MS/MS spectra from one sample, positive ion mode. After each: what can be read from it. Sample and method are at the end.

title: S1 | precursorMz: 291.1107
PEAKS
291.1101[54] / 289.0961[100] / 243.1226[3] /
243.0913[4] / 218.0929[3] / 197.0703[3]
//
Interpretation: Best ion formula, uncertain: C18H15N2O2+. This scan alone may not settle the call. tR 4.7 min.

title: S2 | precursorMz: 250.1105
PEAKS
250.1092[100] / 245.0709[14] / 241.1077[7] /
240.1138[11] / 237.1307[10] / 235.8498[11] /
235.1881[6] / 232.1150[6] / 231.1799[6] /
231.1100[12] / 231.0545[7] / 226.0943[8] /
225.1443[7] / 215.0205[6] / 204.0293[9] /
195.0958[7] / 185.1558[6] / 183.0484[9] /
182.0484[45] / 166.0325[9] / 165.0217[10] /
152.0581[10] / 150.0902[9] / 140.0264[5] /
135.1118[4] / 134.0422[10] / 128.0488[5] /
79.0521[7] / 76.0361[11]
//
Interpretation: Best ion formula, uncertain: C11H16N5S+. This scan alone may not settle the call. tR 4.5 min.

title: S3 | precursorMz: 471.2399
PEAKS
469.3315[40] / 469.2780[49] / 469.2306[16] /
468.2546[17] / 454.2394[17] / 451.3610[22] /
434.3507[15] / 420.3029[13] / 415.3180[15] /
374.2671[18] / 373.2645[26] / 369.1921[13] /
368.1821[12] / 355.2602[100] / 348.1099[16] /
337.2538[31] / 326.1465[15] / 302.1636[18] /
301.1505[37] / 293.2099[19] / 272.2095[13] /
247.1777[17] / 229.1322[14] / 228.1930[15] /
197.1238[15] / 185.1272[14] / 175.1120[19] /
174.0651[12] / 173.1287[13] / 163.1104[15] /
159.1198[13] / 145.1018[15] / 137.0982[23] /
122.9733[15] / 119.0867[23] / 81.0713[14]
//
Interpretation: Best ion formula, uncertain: C24H39O7S+. This scan alone may not settle the call. Much of the strong signal is not assigned to this ion. tR 4.6 min.

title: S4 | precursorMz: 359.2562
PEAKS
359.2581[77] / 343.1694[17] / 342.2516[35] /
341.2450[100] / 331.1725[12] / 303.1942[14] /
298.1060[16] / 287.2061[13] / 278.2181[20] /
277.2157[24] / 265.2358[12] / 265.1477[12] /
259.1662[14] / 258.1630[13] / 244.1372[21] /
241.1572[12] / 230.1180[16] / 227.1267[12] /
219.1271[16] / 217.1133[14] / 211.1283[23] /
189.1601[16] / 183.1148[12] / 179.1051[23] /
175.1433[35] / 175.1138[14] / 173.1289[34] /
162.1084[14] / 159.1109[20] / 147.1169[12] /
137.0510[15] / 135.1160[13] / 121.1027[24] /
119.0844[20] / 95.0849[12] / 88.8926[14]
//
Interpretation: Best ion formula, uncertain: C23H35O3+. tR 4.5 min.

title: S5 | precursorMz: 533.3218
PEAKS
531.3265[26] / 531.2731[16] / 530.3527[18] /
530.2686[12] / 517.3048[11] / 516.2899[40] /
511.2633[11] / 498.2859[55] <C26H44NO6S+> / 484.2506[17] /
481.2743[14] <C25H41N2O5S+> / 480.2846[18] / 463.2709[27] /
462.2690[100] / 425.2597[11] <C22H37N2O6+> / 413.2687[12] /
392.2048[12] <C18H34NO6S+> / 374.2682[13] / 373.2766[17] <C21H41O3S+> /
356.2651[24] / 355.2615[24] / 348.1298[15] /
338.2655[12] <C20H36NO3+> / 337.2502[28] / 293.2131[14] <C15H33O3S+> /
251.1715[11] / 229.1577[13] <C16H21O+> / 227.1667[13] /
213.1649[26] <C13H25S+> / 208.0772[11] <C11H14NOS+> / 189.1288[11] <C10H21OS+> /
175.1138[11] <C9H19OS+> / 161.1340[15] <C9H21S+> / 159.1141[21] <C12H15+> /
157.1012[23] <C12H13+> / 148.0033[25] / 126.0189[14] <C5H4NO3+>
//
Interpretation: Tentatively Taurocholic acid, CC(CCC(=O)NCCS(=O)(=O)O)C1CCC2C3C(O)CC4CC(O)CCC4(C)C3CC(O)C12C or a related isomer (C26H45NO7S, [M+NH4]+). Likely class: Steroids and steroid derivatives. Confidence 0.56. tR 4.6 min.
Ranked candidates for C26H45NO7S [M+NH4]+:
  CC(CCC(=O)NCCS(=O)(=O)O)C1CCC2C3(O)CCC4CC(O)CCC4(C)C3CC(O)C12C (0.20)
  CC(CCC(=O)NCCS(=O)(=O)O)C1CCC2C3CC(O)C4CC(O)CCC4(C)C3CC(O)C12C (0.07)
  Taurocholic acid, CC(CCC(=O)NCCS(=O)(=O)O)C1CCC2C3C(O)CC4CC(O)CCC4(C)C3CC(O)C12C (0.05)
  none of these (0.68)

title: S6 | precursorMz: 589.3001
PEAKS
589.3019[100] <precursor> / 587.2842[6] / 586.3540[3] /
545.2146[3] / 527.1877[5] / 467.2328[12] <C30H31N2O3+> /
466.2325[70] / 465.2240[39] <C28H33O6+> / 464.2209[54] <C31H30NO3+> /
447.2379[5] / 447.2128[6] <C28H31O5+> / 447.1824[3] /
432.2587[5] / 415.4807[3] / 411.2135[4] /
406.2096[8] <C24H28N3O3+> / 404.1951[6] <C24H26N3O3+> / 389.1996[3] /
373.2689[4] / 355.2620[4] <C24H35O2+> / 348.2110[10] /
347.1940[3] / 346.1925[15] <C15H28N3O6+> / 343.1668[5] <C24H23O2+> /
334.1898[9] <C21H24N3O+> / 333.1839[13] <C23H25O2+> / 301.1531[11] <C17H21N2O3+> /
300.1447[6] / 299.1373[39] <C17H19N2O3+> / 271.1420[5] <C16H19N2O2+> /
255.1158[6] <C20H15+> / 235.1182[3] / 213.1232[7] <C10H17N2O3+> /
211.1125[3] / 201.0987[3] / 120.0817[3]
//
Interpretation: Likely formula C33H40N4O6 ([M+H]+, ion C33H41N4O6+). Confidence 0.82. tR 4.9 min.
Ranked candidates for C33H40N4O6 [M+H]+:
  CC=C1C(=CC2=NC(=Cc3[nH]c(CC4NC(=O)C(CC)=C4C)c(C)c3CCC(=O)O)C(CCC(=O)O)=C2C)NC(=O)C1C (in silico) (0.13)
  none of these (0.87)

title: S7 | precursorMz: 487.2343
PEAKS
485.3290[6] / 485.2881[5] / 485.2455[7] /
485.1996[5] / 483.2689[4] / 457.6844[3] /
449.2484[4] / 447.2757[8] / 429.3076[4] /
389.2672[10] <C24H37O4+> / 387.2016[4] / 372.2583[22] /
371.2568[100] <C21H39O3S+> / 353.2470[22] <C21H37O2S+> / 335.2458[4] /
269.1442[4] / 259.1709[5] <C14H27O2S+> / 245.1502[3] /
241.1448[4] / 233.0907[3] / 215.1370[4] /
197.1177[3] / 194.0842[4] / 183.1201[3] /
86.0980[6]
//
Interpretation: Best ion formula, uncertain: C24H39O8S+. Likely class: Steroids and steroid derivatives. Confidence 0.55. tR 4.7 min.

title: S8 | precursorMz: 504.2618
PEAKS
502.3247[9] / 502.2524[6] / 501.3092[6] /
483.2569[5] / 466.2939[5] / 429.2520[11] /
426.3077[8] / 425.3023[16] / 424.3052[82] <C24H42NO5+> /
411.2497[29] <C23H39O4S+> / 407.2826[5] / 406.2936[28] <C24H40NO4+> /
389.2634[11] / 373.2729[10] <C21H41O3S+> / 372.2545[20] <C20H38NO3S+> /
371.2568[100] <C21H39O3S+> / 371.2130[5] / 354.2494[14] /
353.2469[43] <C21H37O2S+> / 336.2309[6] / 335.2359[18] <C21H35OS+> /
303.1663[5] / 283.2061[6] <C17H31OS+> / 245.1460[5] /
229.1565[5] <C16H21O+> / 211.1519[7] <C13H23S+> / 183.1061[6] /
175.1072[5] / 166.0854[5] <C9H12NO2+> / 163.0721[6] /
161.1307[6] <C12H17+> / 147.1102[5] / 145.1024[9] <C8H17S+> /
131.0797[5] / 121.1023[5] / 107.0852[6] <C8H11+>
//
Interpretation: Best ion formula, uncertain: C24H42NO8S+. This scan alone may not settle the call. Confidence 0.71. tR 4.7 min.

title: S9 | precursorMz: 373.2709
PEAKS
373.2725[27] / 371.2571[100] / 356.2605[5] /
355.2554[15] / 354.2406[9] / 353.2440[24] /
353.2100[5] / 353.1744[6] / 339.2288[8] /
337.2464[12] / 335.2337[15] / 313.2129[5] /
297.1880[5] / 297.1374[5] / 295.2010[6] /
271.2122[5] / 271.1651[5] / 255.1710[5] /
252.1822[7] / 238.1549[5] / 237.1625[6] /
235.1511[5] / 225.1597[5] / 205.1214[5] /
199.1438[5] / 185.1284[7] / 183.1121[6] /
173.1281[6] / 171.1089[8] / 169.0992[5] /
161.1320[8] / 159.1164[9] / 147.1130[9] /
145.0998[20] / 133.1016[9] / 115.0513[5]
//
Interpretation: Best ion formula, uncertain: C24H37O3+. tR 4.6 min.

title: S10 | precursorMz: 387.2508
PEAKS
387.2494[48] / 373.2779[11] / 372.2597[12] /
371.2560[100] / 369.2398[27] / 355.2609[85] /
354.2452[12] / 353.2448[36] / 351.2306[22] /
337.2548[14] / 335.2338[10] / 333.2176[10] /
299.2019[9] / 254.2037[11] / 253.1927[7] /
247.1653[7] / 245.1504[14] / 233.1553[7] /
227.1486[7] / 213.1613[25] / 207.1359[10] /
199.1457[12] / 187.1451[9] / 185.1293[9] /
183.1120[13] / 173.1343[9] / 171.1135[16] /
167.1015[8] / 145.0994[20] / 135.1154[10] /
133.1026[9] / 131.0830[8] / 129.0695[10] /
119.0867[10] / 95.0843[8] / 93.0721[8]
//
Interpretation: Best ion formula, uncertain: C24H35O4+. This scan alone may not settle the call. tR 4.7 min.

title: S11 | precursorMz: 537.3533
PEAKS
537.3541[100] / 535.3120[6] / 534.6376[7] /
534.2146[8] / 533.6771[7] / 522.3384[6] /
519.3419[42] <C29H47N2O6+> / 511.2491[6] / 502.3265[10] /
501.3339[46] / 484.3169[10] / 483.3193[43] <C29H43N2O4+> /
483.2606[7] / 467.2951[6] <C26H43O7+> / 466.2994[8] /
429.2347[8] / 393.2097[6] / 355.2608[15] <C24H35O2+> /
338.2552[13] / 337.2518[43] / 319.2392[10] /
315.2083[6] / 263.1840[6] <C13H27O5+> / 255.1776[6] /
253.1548[7] / 229.1178[12] <C10H17N2O4+> / 227.1423[7] <C16H19O+> /
211.1475[7] <C16H19+> / 209.1315[14] <C16H17+> / 201.1250[8] <C14H17O+> /
185.0903[5] <C8H13N2O3+> / 159.0827[6] / 147.0759[27] <C5H11N2O3+> /
133.0991[5] <C10H13+> / 130.0486[30] <C5H8NO3+> / 129.0654[22] <C5H9N2O2+>
//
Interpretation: Composition C29H49N2O7+; not identified further. Confidence 1.00. tR 4.7 min.

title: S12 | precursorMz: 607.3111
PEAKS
607.3152[44] <precursor> / 604.3619[4] / 498.2859[3] /
483.2235[4] / 482.2234[15] <C26H32N3O6+> / 315.1259[4] /
312.1688[4] / 304.1729[17] / 303.1688[74] <C17H23N2O3+> /
303.1001[3] / 219.1333[3] / 181.1008[5] /
180.1002[100] <C10H14NO2+> / 164.0701[5] <C9H10NO2+> / 124.0744[6] <C7H10NO+> /
120.0799[6] <C8H10N+>
//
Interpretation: Likely formula C33H42N4O7 ([M+H]+, ion C33H43N4O7+). Likely class: Tetrapyrroles and derivatives. Confidence 0.85. tR 4.6 min.

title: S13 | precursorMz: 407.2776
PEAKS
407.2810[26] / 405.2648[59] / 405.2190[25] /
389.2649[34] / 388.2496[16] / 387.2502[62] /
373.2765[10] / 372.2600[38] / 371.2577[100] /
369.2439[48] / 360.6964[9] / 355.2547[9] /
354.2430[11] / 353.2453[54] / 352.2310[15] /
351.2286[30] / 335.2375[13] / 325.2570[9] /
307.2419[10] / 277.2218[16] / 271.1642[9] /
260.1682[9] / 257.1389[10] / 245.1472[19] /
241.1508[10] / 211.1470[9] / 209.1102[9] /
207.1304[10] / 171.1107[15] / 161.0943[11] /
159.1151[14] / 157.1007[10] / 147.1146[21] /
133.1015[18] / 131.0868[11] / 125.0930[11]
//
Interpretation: Likely formula C24H38O5 ([M+H]+, ion C24H39O5+). tR 4.9 min.

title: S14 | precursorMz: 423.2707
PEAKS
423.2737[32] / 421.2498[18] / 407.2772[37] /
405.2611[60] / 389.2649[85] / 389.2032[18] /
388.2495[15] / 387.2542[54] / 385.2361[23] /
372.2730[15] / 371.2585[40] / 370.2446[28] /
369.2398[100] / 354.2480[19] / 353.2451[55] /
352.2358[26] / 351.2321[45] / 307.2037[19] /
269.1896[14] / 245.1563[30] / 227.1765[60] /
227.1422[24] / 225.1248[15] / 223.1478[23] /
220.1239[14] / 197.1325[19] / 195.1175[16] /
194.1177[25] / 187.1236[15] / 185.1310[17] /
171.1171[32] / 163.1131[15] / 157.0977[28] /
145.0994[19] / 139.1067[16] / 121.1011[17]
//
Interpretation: Best ion formula, uncertain: C24H39O6+. This scan alone may not settle the call. tR 4.6 min.

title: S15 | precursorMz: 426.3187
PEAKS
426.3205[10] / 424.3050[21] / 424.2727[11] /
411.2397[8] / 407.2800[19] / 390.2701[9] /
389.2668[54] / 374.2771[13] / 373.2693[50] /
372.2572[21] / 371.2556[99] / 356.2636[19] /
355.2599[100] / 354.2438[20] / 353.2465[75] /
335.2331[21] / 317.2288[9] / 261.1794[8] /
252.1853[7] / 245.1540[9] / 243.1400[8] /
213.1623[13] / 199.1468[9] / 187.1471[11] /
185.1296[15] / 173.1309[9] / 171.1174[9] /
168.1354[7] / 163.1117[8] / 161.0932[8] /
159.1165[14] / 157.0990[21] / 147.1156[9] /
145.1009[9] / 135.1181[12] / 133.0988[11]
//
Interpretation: [M+NH4]+ of C24H40O5; probably cholic acid, CC(CCC(=O)O)C1CCC2C3C(O)CC4CC(O)CCC4(C)C3CC(O)C12C or a near isomer. Much of the strong signal is not assigned to this ion. tR 4.7 min.

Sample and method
Source: Mus musculus
Mass spectrometer: maXis
Preparation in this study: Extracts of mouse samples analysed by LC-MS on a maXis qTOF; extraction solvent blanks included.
Model: MUP-uPA
Genotype: wild type
Study: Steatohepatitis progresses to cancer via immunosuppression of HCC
Keywords: HCC, NAFLD, NASH
